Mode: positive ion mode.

{"title": "S1", "precursor_mz": 584.3023, "peaks": {"584.3015": [999, "precursor"],"438.2334": [341, "C20H32N5O6+"],"155.0805": [335, "C7H11N2O2+"],"127.0859": [288, "C6H11N2O+"],"430.2297": 131,"260.1603": 88,"284.1616": 87,"410.2417": 87,"147.0770": [72, "C5H11N2O3+"],"325.1514": 58,"566.2979": 54,"439.2308": 50,"527.2780": [48, "C23H39N6O8+ loss of C2H3NO"],"211.1083": [44, "C10H15N2O3+"],"528.2891": 41,"567.2855": 41,"143.0801": 41,"130.0498": [40, "C5H8NO3+"],"431.2423": 35,"414.2043": 34,"222.1235": [33, "C11H16N3O2+"],"189.0891": 32,"322.1303": 30,"285.1644": 30,"359.0645": 28,"447.7041": 28,"171.0822": 27,"268.1310": 27}}
Annotation: Ion C25H42N7O9+, likely [M+H]+ of C25H41N7O9; structure open. This scan alone may not settle the call. Estimated probability 0.75. Observed at 88 s.

{"title": "S2", "precursor_mz": 430.2280, "peaks": {"302.1693": [999, "C13H24N3O5+"],"86.0595": [272, "C4H8NO+"],"272.1625": 211,"197.1254": [178, "C5H17N4O4+"],"428.2526": 178,"171.0769": [166, "C7H11N2O3+"],"329.1826": 158,"303.1740": 153,"143.0804": [116, "C6H11N2O2+"],"325.2247": [109, "C16H29N4O3+"],"169.1346": 85,"254.1505": 69,"129.1016": [66, "C6H13N2O+"],"132.1009": [61, "C6H14NO2+"],"127.0873": [52, "C6H11N2O+"],"299.1376": [49, "C17H19N2O3+"],"189.1223": [48, "C8H17N2O3+"],"129.0580": 45,"143.1178": [45, "C7H15N2O+"],"229.1504": 41,"353.2090": 39,"226.1493": 37,"229.1741": 37,"351.0748": 35,"380.2122": 35,"175.1089": 33,"211.0422": 33,"234.1245": 33}}
Annotation: Ion C18H32N5O7+, likely [M+H]+ of C18H31N5O7; structure open. Class: Carboxylic acids and derivatives. This scan alone may not settle the call. Estimated probability 0.89. Observed at 88 s.

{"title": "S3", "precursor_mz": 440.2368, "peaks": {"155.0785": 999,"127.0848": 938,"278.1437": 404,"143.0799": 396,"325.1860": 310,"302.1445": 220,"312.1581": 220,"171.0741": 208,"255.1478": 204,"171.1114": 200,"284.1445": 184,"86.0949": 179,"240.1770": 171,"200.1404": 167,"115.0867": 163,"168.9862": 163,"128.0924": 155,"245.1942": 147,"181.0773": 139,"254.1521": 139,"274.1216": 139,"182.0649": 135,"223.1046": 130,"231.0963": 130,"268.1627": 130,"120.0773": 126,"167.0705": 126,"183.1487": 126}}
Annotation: By mass alone: 115.0867 C5H11N2O+, 86.0949 C5H12N+. Often a marker: 86.0949 (leucine or isoleucine immonium); isomers are possible. Observed at 89 s.

{"title": "S4", "precursor_mz": 457.2430, "peaks": {"261.1227": [999, "C14H17N2O3+"],"197.1277": [406, "C10H17N2O2+"],"136.0747": [169, "C8H10NO+"],"262.1250": 142,"155.0806": [97, "C7H11N2O2+"],"154.0726": 83,"169.1305": 50,"198.1300": 49,"107.0470": 48,"203.1008": 37,"86.0963": 33,"153.0654": 23,"84.0791": 22,"361.1904": 22,"233.1311": 19,"119.0507": 19,"98.0608": 18,"263.1267": 16,"217.1182": 16,"137.0770": 15,"141.1377": 15,"147.0442": 13,"360.6833": 12,"113.0706": 11,"239.1534": 11,"185.0824": 10,"124.1114": 10}}
Annotation: [M+H]+ of C24H32N4O5; a weak lead is Mabetailiamide, CC(C)C1NC(=O)C2CCCN2C(=O)C(Cc2ccc(O)cc2)NC(=O)C2CCCN2C1=O or something close to it. Estimated probability 0.59. Observed at 93 s.
Structure candidates for C24H32N4O5 [M+H]+, most likely first: Mabetailiamide, CC(C)C1NC(=O)C2CCCN2C(=O)C(Cc2ccc(O)cc2)NC(=O)C2CCCN2C1=O (59%) | not listed (41%)

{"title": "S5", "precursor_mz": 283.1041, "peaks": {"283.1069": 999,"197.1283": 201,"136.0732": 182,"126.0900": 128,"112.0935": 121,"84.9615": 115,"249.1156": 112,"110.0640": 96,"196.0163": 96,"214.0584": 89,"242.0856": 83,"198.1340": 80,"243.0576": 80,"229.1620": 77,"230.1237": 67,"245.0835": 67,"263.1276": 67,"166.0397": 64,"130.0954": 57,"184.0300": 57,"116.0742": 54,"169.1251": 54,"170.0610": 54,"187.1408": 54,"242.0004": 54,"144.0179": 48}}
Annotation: The ion is C14H16N2NaO3+. Another ion of the same compound would help confirm this. Observed at 94 s.

{"title": "S6", "precursor_mz": 449.2060, "peaks": {"247.1125": [999, "C15H19OS+"],"316.1308": [916, "C13H22N3O4S+"],"104.0528": [800, "C4H10NS+"],"185.0903": [696, "C8H13N2O3+"],"203.0979": 635,"116.0692": 542,"130.0835": 330,"86.0947": 230,"175.1089": [228, "C10H13N3+•"],"141.0627": 206,"272.1101": 181,"334.1449": 170,"187.0887": [158, "C8H15N2OS+"],"204.1062": [158, "C9H18NO2S+"],"360.6968": 136,"290.1104": [127, "C11H18N2O7+•"],"86.0603": [111, "C4H8NO+"],"129.1029": [102, "C6H13N2O+"],"105.0538": 99,"371.6876": 90,"141.1098": 86,"167.0840": 84,"449.2042": [84, "precursor"],"140.1112": 81,"98.0542": 79,"286.1597": 79,"306.1585": 79,"317.1277": [79, "C12H21N4O4S+"]}}
Annotation: Likely CSCCC(NC(=O)C(NC(=O)C(N)C(C)O)C(C)O)C(=O)N1CCCC1C(=O)O or a close isomer (C18H32N4O7S, [M+H]+). Estimated probability 0.75. Observed at 97 s.
Structure candidates for C18H32N4O7S [M+H]+, most likely first: CSCCC(NC(=O)C(NC(=O)C(N)C(C)O)C(C)O)C(=O)N1CCCC1C(=O)O (75%) | not listed (25%)

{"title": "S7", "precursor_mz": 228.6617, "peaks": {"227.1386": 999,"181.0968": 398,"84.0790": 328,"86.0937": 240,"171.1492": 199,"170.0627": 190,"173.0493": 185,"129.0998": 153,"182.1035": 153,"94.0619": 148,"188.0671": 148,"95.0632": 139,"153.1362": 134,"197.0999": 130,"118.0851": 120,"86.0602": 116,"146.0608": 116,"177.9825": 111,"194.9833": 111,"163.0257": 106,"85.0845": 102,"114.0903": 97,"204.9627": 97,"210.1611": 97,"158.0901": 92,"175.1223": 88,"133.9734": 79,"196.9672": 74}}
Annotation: No confident match or formula. Observed at 97 s.

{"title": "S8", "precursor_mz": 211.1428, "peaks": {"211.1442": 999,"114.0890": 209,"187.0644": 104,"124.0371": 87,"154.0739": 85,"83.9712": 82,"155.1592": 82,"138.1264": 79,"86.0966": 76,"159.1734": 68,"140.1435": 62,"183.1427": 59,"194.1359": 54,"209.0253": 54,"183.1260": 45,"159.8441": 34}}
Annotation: Tentative composition C11H19N2O2+. Observed at 98 s.

{"title": "S9", "precursor_mz": 227.1381, "peaks": {"227.1382": [999, "precursor"],"86.0955": [174, "C5H12N+"],"114.0538": [119, "C5H8NO2+"],"199.1440": [102, "C10H19N2O2+ loss of CO"],"170.0645": 70,"86.0593": [67, "C4H8NO+"],"136.1108": [66, "C9H14N+ loss of C2H5NO3"],"153.1377": [60, "C9H17N2+ loss of C2H2O3"],"169.0587": 20,"87.0991": 19,"181.1310": 19,"128.1040": 18,"171.1510": 17,"137.1153": 16,"154.1359": 16,"157.0744": [15, "C10H9N2+ loss of CH10O3"],"171.0693": 15,"154.0464": 12,"84.0795": [11, "C5H10N+"],"142.0710": 11,"200.1465": 11,"176.0395": 10,"115.0686": 10,"158.0970": 10,"132.0745": 9,"163.9355": 9,"195.0375": 9,"131.9730": 9}}
Annotation: [M+H]+ of C11H18N2O3; a weak lead is cyclo(L-Leu-L-4-Hyp), CC(C)CC1NC(=O)C2CC(O)CN2C1=O or something close to it. Class: Carboxylic acids and derivatives. Estimated probability 0.63. Observed at 101 s.
Structure candidates for C11H18N2O3 [M+H]+, most likely first: CCC(C)C1NC(=O)C2CC(O)CN2C1=O (8%) | cyclo(L-Leu-L-4-Hyp), CC(C)CC1NC(=O)C2CC(O)CN2C1=O (6%) | not listed (86%)

{"title": "S10", "precursor_mz": 244.1071, "peaks": {"130.0639": [999, "C9H8N+"],"154.0733": [133, "C7H10N2O2+•"],"102.0912": 104,"129.1031": 100,"197.1286": 85,"98.0628": 73,"158.9141": 73,"131.0712": 71,"226.1251": 64,"214.0751": 58,"84.0421": 56,"120.0777": 56,"225.1194": 56,"84.0774": 54,"138.1083": 52,"231.1214": 52,"146.0585": [46, "C9H8NO+ loss of C4H6N2O"],"153.0685": 37,"227.1003": 31,"132.0561": 27}}
Annotation: Ion C13H14N3O2+, likely [M+H]+ of C13H13N3O2; structure open. This scan alone may not settle the call. Estimated probability 0.77. Observed at 103 s.

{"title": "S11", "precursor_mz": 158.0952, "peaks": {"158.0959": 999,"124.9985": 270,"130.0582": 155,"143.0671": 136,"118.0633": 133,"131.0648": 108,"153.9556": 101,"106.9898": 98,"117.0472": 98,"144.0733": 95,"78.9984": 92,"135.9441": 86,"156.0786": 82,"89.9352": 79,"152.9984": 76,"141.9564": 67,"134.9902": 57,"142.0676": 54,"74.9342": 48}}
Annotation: Tentative composition C11H12N+. This scan alone may not settle the call. Observed at 104 s.

{"title": "S12", "precursor_mz": 295.1101, "peaks": {"247.1073": [999, "C13H15N2O3+ loss of CH4S"],"136.0740": [678, "C8H10NO+"],"91.0535": [279, "C7H7+"],"248.1089": 260,"119.0477": [238, "C8H7O+"],"107.0493": [183, "C7H7O+"],"137.0776": 167,"295.1096": [104, "precursor"],"147.0448": [99, "C9H7O2+"],"85.0356": 98,"84.0429": [83, "C4H6NO+"],"219.1120": [79, "C12H15N2O2+ loss of C2H4OS"],"86.0953": [76, "C5H12N+"],"222.0981": 71,"134.0583": 62,"202.0784": 62,"112.0824": 52,"138.0654": 49,"121.0839": 46,"146.0531": 45,"260.1427": 45,"282.0833": 45,"171.0596": 43,"184.0689": 43,"207.9960": 43,"230.0709": 42,"148.0459": 40,"103.0507": 37}}
Annotation: Tentative composition C14H19N2O3S+. Estimated probability 0.65. Observed at 106 s.
Structure candidates for C14H18N2O3S [M+H]+, most likely first: CSCCC1NC(=O)C(Cc2ccc(O)cc2)NC1=O (39%) | not listed (61%)

{"title": "S13", "precursor_mz": 358.1961, "peaks": {"199.1061": [999, "C9H15N2O3+"],"358.1942": [810, "precursor"],"243.1303": 565,"227.1028": [558, "C10H15N2O4+"],"116.0691": [415, "C5H10NO2+"],"261.1401": 323,"110.0714": [320, "C5H8N3+"],"289.1583": 294,"129.0991": 219,"197.1266": [206, "C10H17N2O2+"],"200.1034": [166, "C8H14N3O3+"],"281.0988": 144,"244.0585": 140,"130.1080": 137,"86.0949": [131, "C5H12N+"],"134.0715": [127, "C7H8N3+"],"210.1139": [127, "C14H14N2+•"],"344.1520": 124,"148.0970": [118, "C6H14NO3+"],"312.1590": 118,"207.1082": 114,"159.0856": 111,"245.1420": [108, "C15H19NO2+•"],"353.0617": 108,"173.1266": [104, "C8H17N2O2+"],"227.0451": 101,"340.1810": 101,"117.0653": [98, "C4H9N2O2+"]}}
Annotation: Tentative composition C16H28N3O6+. Estimated probability 0.57. Observed at 106 s.
Structure candidates for C16H27N3O6 [M+H]+, most likely first: Pro-Glu-Ile, CCC(C)C(NC(=O)C(CCC(=O)O)NC(=O)C1CCCN1)C(=O)O (15%) | not listed (85%)

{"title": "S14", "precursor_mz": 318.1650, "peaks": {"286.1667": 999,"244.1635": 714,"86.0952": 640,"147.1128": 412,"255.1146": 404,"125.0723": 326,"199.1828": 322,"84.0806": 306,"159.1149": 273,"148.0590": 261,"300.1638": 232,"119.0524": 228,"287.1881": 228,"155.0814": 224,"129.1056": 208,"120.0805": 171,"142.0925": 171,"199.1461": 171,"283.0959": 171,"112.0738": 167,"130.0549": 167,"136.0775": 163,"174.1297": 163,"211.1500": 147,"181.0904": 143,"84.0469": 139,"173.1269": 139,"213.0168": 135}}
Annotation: Tentative composition C13H24N3O6+. This scan alone may not settle the call. Some main peaks are unassigned, so the spectrum may be mixed. Observed at 107 s.

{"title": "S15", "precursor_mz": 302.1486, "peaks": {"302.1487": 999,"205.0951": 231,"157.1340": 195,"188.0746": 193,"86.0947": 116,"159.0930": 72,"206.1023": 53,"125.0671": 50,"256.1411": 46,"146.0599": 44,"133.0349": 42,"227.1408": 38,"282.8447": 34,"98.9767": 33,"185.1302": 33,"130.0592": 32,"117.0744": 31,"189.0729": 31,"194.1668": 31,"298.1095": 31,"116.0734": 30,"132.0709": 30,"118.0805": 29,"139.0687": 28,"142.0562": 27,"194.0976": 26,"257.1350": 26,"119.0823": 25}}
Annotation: The ion is C16H20N3O3+. This scan alone may not settle the call. Observed at 111 s.

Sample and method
Species named by the depositors: Homo sapiens
Mass spectrometer: maXis
Sample metadata: medium: brain heart infusion broth; material: culture supernatant; setting: anaerobic; method: C18 reverse phase, positive ESI, maXis Impact HD; extract: SPE, 100% methanol elution
Title: HMP cultures full set
